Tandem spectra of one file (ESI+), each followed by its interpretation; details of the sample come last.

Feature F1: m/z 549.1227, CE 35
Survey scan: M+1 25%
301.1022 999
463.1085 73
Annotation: Composition C25H25O14+; not identified further. This scan alone may not settle the call. It comes off at 3152 s.
Annotated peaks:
  301.1022 = C24H13+
Candidates, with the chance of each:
  Peonidin 3-(6''-malonyl-glucoside), COc1cc(-c2[o+]c3cc(O)cc(O)c3cc2OC2OC(COC(=O)CC(=O)O)C(O)C(O)C2O)ccc1O as [M]+ (0.15)
  Chrysoeriol 7-O-(6''-malonyl-glucoside), COc1cc(-c2cc(=O)c3c(O)cc(OC4OC(COC(=O)CC(=O)O)C(O)C(O)C4O)cc3o2)ccc1O as [M+H]+ (0.07)
  COc1c(OC2OC(COC(=O)CC(=O)O)C(O)C(O)C2O)cc2occ(-c3ccc(O)cc3)c(=O)c2c1O as [M+H]+ (0.06)
  COc1c(OC2OC(COC(=O)CC(=O)O)C(O)C(O)C2O)cc2oc(-c3ccc(O)cc3)cc(=O)c2c1O as [M+H]+ (0.06)
  none of these (0.66)

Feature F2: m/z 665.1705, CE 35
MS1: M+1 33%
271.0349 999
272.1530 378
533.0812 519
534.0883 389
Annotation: Formula candidates: C24H34N4O16P+ (93% of fragment height). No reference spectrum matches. It comes off at 3157 s.

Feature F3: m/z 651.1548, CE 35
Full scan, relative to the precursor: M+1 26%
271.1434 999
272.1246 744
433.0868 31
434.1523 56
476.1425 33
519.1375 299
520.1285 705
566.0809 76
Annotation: Formula candidates: C23H32N4O16P+ (88% of fragment height). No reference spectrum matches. It comes off at 3159 s.

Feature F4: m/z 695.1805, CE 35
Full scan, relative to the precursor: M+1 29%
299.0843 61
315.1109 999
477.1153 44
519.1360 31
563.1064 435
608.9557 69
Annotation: Formula candidates: C25H36N4O17P+ (89% of fragment height). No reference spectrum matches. It comes off at 3160 s.

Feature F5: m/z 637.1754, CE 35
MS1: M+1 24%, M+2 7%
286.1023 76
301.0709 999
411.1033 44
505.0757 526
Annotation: Tentative composition C29H33O16+. It comes off at 3161 s.
Annotated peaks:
  505.0757 = C26H17O11+
  301.0709 = C16H13O6+

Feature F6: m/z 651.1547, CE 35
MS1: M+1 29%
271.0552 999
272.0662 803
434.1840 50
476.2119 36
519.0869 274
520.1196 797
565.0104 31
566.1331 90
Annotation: Tentative composition C29H31O17+. This spectrum alone may not be enough to confirm it. It comes off at 3161 s.
Annotated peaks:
  520.1196 = C24H24O13+•

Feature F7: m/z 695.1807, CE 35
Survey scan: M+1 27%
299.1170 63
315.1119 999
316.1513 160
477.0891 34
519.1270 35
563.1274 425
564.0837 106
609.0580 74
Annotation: Formula candidates: C25H36N4O17P+ (88% of fragment height). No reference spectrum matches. It comes off at 3163 s.

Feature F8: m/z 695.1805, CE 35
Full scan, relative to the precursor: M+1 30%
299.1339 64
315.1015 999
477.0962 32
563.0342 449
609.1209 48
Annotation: No confident formula. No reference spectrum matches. It comes off at 3164 s.

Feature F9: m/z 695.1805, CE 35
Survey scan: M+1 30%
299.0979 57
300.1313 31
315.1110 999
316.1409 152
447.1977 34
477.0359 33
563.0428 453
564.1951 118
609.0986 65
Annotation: Formula candidates: C25H36N4O17P+ (92% of fragment height). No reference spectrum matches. It comes off at 3166 s.

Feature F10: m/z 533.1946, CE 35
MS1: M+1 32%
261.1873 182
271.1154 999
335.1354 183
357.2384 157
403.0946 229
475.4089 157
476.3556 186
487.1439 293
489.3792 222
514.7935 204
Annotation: Formula candidates: C26H33N2O8S+ (51% of fragment height). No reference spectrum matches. It comes off at 3171 s.

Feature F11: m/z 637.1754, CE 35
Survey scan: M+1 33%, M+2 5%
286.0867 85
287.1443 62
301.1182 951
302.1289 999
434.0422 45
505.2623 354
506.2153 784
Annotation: Tentative composition C29H33O16+. This scan alone may not settle the call. Much of the strong signal is not assigned to this ion. It comes off at 3184 s.

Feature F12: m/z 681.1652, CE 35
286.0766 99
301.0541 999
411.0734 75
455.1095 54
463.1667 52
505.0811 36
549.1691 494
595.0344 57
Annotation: Formula candidates: C22H39N2O18P2+ (84% of fragment height); C24H34N4O17P+ (81% of fragment height). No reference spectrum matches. The spectrum may be mixed. It comes off at 3184 s.

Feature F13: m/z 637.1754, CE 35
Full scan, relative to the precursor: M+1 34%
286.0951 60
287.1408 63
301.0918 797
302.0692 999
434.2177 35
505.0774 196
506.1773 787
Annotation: Tentative composition C29H33O16+. This scan alone may not settle the call. It comes off at 3186 s.
Annotated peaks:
  506.1773 = C25H30O11+•
  505.0774 = C26H17O11+
  301.0918 = C13H17O8+

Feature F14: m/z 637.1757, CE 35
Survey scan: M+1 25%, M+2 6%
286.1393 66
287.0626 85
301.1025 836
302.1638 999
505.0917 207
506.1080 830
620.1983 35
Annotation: Tentative composition C29H33O16+. This scan alone may not settle the call. It comes off at 3189 s.

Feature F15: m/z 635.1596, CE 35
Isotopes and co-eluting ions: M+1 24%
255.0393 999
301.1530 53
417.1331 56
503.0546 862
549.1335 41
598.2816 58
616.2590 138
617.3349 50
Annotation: Formula candidates: C21H37N2O16P2+ (76% of fragment height); C23H32N4O15P+ (73% of fragment height). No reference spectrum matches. It comes off at 3207 s.

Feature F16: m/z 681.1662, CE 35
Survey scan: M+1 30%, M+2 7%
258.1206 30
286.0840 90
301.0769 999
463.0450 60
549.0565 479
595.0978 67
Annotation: Formula candidates: C22H39N2O18P2+ (92% of fragment height). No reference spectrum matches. It comes off at 3208 s.

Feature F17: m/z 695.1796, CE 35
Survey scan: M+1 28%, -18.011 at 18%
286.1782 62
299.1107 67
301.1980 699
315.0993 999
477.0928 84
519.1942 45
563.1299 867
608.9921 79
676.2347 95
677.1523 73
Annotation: Tentative composition C29H36NaO18+. It comes off at 3219 s.

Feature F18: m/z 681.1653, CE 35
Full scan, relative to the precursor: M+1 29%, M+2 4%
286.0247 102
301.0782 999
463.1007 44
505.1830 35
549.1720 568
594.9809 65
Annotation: Formula candidates: C24H34N4O17P+ (82% of fragment height). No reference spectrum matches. It comes off at 3235 s.

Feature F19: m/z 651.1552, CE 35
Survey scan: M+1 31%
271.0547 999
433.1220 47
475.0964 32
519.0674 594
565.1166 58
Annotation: Tentative composition C29H31O17+. It comes off at 3256 s.
Annotated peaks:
  565.1166 = C25H25O15+ (C4H6O2 lost)
Candidates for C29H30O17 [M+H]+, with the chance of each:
  Malonylapiin, O=C(O)CC(=O)OCC1OC(Oc2cc(O)c3c(=O)cc(-c4ccc(O)cc4)oc3c2)C(OC2OCC(O)(CO)C2O)C(O)C1O (0.13)
  Apigenin 7-O-(6''-malonyl-apiosyl-glucoside), O=C(O)CC(=O)OCC1OC(OCC2OC(Oc3cc(O)c4c(=O)cc(-c5ccc(O)cc5)oc4c3)C(O)C(O)C2O)C(O)C1O (0.03)
  none of these (0.84)

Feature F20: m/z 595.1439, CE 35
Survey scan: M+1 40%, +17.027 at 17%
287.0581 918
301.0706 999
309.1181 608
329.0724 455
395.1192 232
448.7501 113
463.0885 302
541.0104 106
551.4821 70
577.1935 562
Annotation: Tentative composition C30H27O13+. It comes off at 3263 s.

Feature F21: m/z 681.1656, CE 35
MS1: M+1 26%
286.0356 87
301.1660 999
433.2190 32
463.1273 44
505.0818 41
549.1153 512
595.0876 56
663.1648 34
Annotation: Formula candidates: C22H39N2O18P2+ (91% of fragment height). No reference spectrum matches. It comes off at 3270 s.

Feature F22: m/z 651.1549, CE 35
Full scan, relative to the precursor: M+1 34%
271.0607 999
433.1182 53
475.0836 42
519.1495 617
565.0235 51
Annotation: Formula candidates: C27H32NaO17+ (80% of fragment height). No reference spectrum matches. It comes off at 3282 s.

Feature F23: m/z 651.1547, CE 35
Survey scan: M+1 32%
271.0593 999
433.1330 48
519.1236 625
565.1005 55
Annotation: Formula candidates: C40H25F2N2O3S+ (95% of fragment height). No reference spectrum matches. It comes off at 3284 s.

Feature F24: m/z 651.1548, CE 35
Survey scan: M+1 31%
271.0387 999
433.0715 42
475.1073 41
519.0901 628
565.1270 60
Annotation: Formula candidates: C21H37N2O17P2+ (95% of fragment height); C23H32N4O16P+ (95% of fragment height). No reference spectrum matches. It comes off at 3286 s.

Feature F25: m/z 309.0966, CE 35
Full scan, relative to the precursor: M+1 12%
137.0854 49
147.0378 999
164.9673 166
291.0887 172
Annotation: Formula candidates: C16H16ClF2N2+ (40% of fragment height). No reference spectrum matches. It comes off at 3290 s.

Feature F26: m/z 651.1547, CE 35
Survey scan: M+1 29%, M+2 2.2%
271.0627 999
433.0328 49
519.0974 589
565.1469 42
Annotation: Composition C29H31O17+; not identified further. This scan alone may not settle the call. It comes off at 3307 s.

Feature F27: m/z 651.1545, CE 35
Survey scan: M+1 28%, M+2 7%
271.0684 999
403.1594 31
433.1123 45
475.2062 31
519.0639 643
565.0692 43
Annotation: Composition C29H31O17+; not identified further. This scan alone may not settle the call. It comes off at 3310 s.

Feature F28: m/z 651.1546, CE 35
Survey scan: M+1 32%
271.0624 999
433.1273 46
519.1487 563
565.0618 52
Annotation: Composition C29H31O17+; not identified further. This scan alone may not settle the call. It comes off at 3312 s.

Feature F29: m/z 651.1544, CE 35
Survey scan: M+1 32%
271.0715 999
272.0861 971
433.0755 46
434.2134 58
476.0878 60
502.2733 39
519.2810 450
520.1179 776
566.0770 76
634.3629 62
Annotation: Composition C29H31O17+; not identified further. This scan alone may not settle the call. Much of the strong signal is not assigned to this ion. It comes off at 3316 s.

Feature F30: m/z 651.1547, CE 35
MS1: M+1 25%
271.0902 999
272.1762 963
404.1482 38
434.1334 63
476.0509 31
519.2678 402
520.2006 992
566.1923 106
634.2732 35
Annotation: Composition C29H31O17+; not identified further. This scan alone may not settle the call. Much of the strong signal is not assigned to this ion. It comes off at 3318 s.

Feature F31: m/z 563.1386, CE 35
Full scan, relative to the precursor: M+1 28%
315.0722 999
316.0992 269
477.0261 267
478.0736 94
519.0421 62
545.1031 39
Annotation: Formula candidates: C24H28NaO14+ (77% of fragment height). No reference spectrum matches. It comes off at 3318 s.

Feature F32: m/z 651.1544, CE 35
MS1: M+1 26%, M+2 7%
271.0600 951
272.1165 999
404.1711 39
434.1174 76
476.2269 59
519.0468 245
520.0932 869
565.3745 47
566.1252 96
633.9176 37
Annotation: Composition C29H31O17+; not identified further. This scan alone may not settle the call. Much of the strong signal is not assigned to this ion. It comes off at 3321 s.

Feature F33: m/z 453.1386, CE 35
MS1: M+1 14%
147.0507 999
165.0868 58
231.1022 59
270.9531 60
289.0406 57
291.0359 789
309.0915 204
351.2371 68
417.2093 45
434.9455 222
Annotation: Formula candidates: C15H26N4O10P+ (69% of fragment height). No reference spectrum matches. It comes off at 3355 s.

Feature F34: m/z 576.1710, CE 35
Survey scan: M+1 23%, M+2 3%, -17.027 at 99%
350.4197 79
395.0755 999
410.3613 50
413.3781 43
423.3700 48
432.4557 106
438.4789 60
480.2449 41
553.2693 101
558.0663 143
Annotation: Formula candidates: C27H30NO13+ (29% of fragment height). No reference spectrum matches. It comes off at 3397 s.

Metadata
Listed for the study as a whole: Petroselinum crispum, blank sample
Acquired on: LTQ-FT (Thermo Fisher Scientific)
Sample metadata: organism: Petroselinum crispum; cultivar: Paramount; tissue: shoot; treatment: greenhouse grown
Title: LC-MS analysis of parsley
Accession: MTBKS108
